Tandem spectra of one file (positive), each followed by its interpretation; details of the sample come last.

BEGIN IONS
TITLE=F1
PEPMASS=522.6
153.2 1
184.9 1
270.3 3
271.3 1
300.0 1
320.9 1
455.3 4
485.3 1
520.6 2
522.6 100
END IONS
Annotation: Best ion formula, uncertain: C36H76N+. A better scan would help confirm this. Retention 651 s.

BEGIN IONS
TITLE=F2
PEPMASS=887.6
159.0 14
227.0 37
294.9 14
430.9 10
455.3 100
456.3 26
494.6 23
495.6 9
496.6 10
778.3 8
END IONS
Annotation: Best ion formula, uncertain: C54H88NaO8+. A better scan would help confirm this. Retention 659 s.

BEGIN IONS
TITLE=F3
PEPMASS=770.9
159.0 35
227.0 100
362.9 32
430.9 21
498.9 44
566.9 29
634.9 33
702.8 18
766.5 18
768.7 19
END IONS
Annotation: Likely salt cluster ion: C11H7O18F6Na10+. A better scan would help confirm this. Retention 663 s.

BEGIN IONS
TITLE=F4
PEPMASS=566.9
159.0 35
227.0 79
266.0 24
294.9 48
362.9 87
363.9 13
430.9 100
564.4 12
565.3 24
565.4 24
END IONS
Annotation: Likely inorganic or metal-containing ion. A better scan would help confirm this. Retention 667 s.

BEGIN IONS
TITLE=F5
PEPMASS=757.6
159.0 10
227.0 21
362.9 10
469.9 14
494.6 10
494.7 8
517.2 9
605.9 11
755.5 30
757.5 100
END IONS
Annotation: Best ion formula, uncertain: C41H78N2O8P+. Retention 674 s.

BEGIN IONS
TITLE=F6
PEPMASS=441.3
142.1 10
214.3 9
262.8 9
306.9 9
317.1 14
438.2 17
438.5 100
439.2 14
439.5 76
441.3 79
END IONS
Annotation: Best ion formula, uncertain: C26H42NaO4+. A better scan would help confirm this. Retention 676 s.

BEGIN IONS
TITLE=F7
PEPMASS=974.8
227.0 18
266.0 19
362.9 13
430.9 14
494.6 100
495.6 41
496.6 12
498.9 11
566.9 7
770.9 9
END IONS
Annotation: Best ion formula, uncertain: C63H108NO6+. Retention 680 s.

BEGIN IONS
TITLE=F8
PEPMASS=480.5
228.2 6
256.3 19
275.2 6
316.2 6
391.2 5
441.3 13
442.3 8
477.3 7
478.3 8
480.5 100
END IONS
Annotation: Best ion formula, uncertain: C32H66NO+. A better scan would help confirm this. Retention 684 s.

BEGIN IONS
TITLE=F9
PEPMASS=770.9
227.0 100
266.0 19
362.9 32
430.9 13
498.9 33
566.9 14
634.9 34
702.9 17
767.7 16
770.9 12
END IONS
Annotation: Likely salt cluster ion: C11H7O18F6Na10+. A better scan would help confirm this. Retention 687 s.

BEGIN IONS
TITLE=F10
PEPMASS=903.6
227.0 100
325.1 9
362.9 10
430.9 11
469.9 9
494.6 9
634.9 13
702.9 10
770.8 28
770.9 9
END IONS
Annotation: Best ion formula, uncertain: C55H75N4O7+. A better scan would help confirm this. Retention 690 s.

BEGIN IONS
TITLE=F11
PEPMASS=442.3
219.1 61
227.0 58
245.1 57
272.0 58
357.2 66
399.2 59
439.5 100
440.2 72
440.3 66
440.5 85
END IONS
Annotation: Best ion formula, uncertain: C26H42NaO4+. What was isolated is the M+1 isotope of that ion. Retention 692 s.

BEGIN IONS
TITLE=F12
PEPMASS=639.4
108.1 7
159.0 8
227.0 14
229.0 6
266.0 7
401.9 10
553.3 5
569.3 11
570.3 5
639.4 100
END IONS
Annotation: Best ion formula, uncertain: C33H60NaO10+. A better scan would help confirm this. Retention 697 s.

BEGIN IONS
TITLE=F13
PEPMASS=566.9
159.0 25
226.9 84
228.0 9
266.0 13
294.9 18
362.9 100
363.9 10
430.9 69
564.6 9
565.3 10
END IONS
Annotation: Likely inorganic or metal-containing ion. Retention 700 s.

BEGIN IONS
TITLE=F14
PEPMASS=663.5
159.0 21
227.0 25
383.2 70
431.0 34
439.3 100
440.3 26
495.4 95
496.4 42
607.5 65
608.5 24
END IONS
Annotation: Best ion formula, uncertain: C42H64O4P+. A better scan would help confirm this. Retention 706 s.

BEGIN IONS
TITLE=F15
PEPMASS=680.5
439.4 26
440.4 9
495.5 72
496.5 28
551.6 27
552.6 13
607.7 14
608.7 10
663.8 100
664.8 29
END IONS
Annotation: Best ion formula, uncertain: C42H67NO4P+. A better scan would help confirm this. Retention 709 s.

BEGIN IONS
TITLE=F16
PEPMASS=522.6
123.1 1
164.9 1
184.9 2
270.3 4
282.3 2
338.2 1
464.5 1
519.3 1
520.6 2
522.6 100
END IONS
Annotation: Best ion formula, uncertain: C36H76N+. A better scan would help confirm this. Retention 712 s.

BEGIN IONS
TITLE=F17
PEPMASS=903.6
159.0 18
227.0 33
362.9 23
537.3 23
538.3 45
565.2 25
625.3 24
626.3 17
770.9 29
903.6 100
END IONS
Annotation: Best ion formula, uncertain: C55H75N4O7+. Retention 713 s.
Possible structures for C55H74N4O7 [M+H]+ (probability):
- C=Cc1c(C)c2cc3nc(c4c5nc(cc6[nH]c(cc1[nH]2)c(C)c6CC)C(C)=C5C(=O)OC4(O)C(=O)OC)C(CCC(=O)OCC=C(C)CCCC(C)CCCC(C)CCCC(C)C)C3C 16%
- CCC1=C(C)C2=NC1=CC1=C(C)C3=C(O)C(O)(C(=O)OC)C(=C4NC(=CC5=NC(=C2)C(C(C)=O)=C5C)C(C)C4CCC(=O)OCC=C(C)CCCC(C)CCCC(C)CCCC(C)C)C3=N1 6%
- none of these 78%

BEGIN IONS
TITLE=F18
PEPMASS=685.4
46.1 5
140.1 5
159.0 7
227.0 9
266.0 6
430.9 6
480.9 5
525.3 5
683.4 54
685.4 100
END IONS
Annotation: Ion formula C42H63NaO4P+; adduct and structure open. This ion alone may not settle the call. Retention 716 s.

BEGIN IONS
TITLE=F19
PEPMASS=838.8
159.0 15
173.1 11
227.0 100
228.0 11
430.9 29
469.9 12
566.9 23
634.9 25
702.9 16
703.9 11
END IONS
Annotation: Likely salt cluster ion: C12H8O20F6Na11+. A better scan would help confirm this. Retention 717 s.

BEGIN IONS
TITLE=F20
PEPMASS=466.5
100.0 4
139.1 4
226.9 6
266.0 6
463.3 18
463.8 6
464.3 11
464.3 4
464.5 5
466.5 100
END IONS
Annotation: Best ion formula, uncertain: C32H68N+. A better scan would help confirm this. Retention 719 s.

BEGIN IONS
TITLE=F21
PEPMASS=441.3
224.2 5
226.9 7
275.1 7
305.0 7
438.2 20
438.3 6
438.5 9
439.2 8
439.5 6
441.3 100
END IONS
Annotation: Best ion formula, uncertain: C26H42NaO4+. A better scan would help confirm this. Retention 724 s.

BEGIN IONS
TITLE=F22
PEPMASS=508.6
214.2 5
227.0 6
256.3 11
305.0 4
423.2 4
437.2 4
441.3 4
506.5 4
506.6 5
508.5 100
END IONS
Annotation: Best ion formula, uncertain: C34H70NO+. A better scan would help confirm this. Retention 731 s.

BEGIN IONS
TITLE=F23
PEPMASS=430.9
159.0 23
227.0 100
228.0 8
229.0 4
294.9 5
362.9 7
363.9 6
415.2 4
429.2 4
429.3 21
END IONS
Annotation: Likely inorganic or metal-containing ion. Retention 740 s.

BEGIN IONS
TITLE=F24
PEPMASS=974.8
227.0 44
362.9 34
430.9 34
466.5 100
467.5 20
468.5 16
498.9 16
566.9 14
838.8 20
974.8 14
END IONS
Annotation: Best ion formula, uncertain: C63H108NO6+. Retention 743 s.

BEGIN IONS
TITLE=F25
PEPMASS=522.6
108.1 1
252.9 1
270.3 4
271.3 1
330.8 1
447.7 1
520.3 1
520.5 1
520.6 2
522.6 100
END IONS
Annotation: Best ion formula, uncertain: C36H76N+. A better scan would help confirm this. Retention 746 s.

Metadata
Sample origin: Cyanobacteria
Acquired on: maXis
Preparation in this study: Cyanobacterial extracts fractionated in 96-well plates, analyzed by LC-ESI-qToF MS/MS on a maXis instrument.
Method: LC-ESI-qToF MS/MS, maXis
Data set: Cyanobacteria
